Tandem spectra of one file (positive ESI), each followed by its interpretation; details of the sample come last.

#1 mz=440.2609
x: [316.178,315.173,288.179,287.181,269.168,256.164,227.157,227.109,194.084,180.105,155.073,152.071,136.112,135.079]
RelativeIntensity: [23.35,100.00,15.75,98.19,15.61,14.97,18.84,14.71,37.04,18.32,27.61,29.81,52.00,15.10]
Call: Low-mass fragments fit 152.071 C8H10NO2+, 136.112 C9H14N+. Formula: undetermined. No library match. Retention 441 s.

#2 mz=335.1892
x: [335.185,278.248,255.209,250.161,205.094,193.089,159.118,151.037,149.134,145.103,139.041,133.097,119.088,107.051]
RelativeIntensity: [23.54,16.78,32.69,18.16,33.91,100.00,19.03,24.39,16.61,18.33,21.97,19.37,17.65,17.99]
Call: Formula: undetermined. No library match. Retention 438 s.

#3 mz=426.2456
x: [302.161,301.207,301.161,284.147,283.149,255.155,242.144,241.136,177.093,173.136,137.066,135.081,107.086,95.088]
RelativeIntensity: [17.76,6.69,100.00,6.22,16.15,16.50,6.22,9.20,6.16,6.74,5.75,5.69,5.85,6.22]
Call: Low-mass fragments fit 135.081 C9H11O+, 107.086 C8H11+. Formula: undetermined. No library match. Retention 434 s.

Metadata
Listed for the study as a whole: Homo sapiens, Rattus norvegicus
MS platform: maXis
Preparation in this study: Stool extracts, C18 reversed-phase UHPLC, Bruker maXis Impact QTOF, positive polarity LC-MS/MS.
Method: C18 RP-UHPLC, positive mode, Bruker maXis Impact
Material: stool
Data set: Global Stool Dataset - C18-LC-MS/MS Positive polarity
Repository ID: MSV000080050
